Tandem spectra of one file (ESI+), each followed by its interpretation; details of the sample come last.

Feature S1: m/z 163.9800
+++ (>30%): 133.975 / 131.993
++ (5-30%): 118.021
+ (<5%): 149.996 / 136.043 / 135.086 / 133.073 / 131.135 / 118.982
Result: Probably not a sample metabolite as such: chromium adduct ion, CrC5H6NO2+. This scan alone may not settle the call. Confidence 0.69. Retention time: 1024 s.

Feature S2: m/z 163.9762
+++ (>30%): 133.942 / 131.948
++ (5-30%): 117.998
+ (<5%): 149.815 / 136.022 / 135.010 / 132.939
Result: Reads as inorganic or metal-containing ion. This scan alone may not settle the call. Confidence 0.65. Retention time: 1038 s.

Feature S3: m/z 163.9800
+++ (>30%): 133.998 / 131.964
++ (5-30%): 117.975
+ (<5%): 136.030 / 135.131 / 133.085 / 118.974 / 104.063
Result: Reads as inorganic or metal-containing ion. This scan alone may not settle the call. Confidence 0.78. Retention time: 1031 s.

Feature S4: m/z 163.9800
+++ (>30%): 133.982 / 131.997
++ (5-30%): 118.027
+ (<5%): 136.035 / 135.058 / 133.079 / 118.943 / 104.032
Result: Reads as inorganic or metal-containing ion. This scan alone may not settle the call. Confidence 0.78. Retention time: 1033 s.

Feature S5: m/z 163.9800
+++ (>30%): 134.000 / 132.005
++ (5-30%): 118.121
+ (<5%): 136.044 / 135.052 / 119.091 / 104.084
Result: Reads as inorganic or metal-containing ion. This scan alone may not settle the call. Confidence 0.78. Retention time: 1043 s.

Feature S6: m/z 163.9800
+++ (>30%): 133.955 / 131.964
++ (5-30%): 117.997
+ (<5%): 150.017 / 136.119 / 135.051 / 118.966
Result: Reads as inorganic or metal-containing ion. This scan alone may not settle the call. Confidence 0.78. Retention time: 1034 s.

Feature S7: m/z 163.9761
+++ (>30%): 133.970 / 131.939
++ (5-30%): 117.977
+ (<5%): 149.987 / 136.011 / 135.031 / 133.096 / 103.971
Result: Reads as inorganic or metal-containing ion. This scan alone may not settle the call. Confidence 0.67. Retention time: 1026 s.

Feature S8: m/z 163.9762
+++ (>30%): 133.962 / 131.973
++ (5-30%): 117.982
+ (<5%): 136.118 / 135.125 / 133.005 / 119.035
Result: Reads as inorganic or metal-containing ion. This scan alone may not settle the call. Confidence 0.70. Retention time: 1028 s.

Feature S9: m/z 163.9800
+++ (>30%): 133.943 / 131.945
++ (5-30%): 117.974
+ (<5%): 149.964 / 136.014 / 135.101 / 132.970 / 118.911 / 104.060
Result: Reads as inorganic or metal-containing ion. Confidence 0.65. Retention time: 1036 s.

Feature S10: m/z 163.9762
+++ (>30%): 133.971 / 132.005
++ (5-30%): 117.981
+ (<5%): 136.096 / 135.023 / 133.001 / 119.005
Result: Reads as inorganic or metal-containing ion. This scan alone may not settle the call. Confidence 0.74. Retention time: 1030 s.

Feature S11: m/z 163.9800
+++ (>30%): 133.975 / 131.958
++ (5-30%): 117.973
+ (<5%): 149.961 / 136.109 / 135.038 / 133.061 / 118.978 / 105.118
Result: Reads as inorganic or metal-containing ion. This scan alone may not settle the call. Confidence 0.78. Retention time: 1027 s.

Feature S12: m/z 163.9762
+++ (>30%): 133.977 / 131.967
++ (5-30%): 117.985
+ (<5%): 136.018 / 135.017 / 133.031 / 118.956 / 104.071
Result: Reads as inorganic or metal-containing ion. This scan alone may not settle the call. Confidence 0.69. Retention time: 1042 s.

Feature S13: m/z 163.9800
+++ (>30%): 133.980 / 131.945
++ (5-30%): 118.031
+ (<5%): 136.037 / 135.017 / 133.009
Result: Reads as inorganic or metal-containing ion. This scan alone may not settle the call. Confidence 0.78. Retention time: 1035 s.

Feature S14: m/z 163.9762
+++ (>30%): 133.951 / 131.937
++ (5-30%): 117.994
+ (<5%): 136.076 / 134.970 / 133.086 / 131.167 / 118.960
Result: Reads as inorganic or metal-containing ion. This scan alone may not settle the call. Confidence 0.58. Retention time: 1041 s.

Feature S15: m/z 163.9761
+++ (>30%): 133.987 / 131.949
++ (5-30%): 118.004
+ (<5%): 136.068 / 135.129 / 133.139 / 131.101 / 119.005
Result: Reads as inorganic or metal-containing ion. This scan alone may not settle the call. Confidence 0.70. Retention time: 1029 s.

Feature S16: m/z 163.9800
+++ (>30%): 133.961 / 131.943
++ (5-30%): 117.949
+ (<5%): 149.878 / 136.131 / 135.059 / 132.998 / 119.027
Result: Reads as inorganic or metal-containing ion. This scan alone may not settle the call. Confidence 0.78. Retention time: 1025 s.

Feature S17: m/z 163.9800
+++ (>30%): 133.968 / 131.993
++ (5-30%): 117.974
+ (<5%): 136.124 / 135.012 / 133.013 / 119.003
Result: Reads as inorganic or metal-containing ion. Confidence 0.80. Retention time: 1040 s.

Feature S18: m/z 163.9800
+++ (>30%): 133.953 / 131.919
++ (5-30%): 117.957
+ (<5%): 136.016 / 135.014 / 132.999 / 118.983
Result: Reads as inorganic or metal-containing ion. This scan alone may not settle the call. Confidence 0.78. Retention time: 1037 s.

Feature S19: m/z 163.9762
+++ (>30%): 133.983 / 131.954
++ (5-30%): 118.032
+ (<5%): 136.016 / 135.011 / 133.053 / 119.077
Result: Reads as inorganic or metal-containing ion. This scan alone may not settle the call. Confidence 0.70. Retention time: 1039 s.

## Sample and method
Instrument: LTQ Orbitrap Velos (Thermo Scientific)
Run type: pooled QC
Project: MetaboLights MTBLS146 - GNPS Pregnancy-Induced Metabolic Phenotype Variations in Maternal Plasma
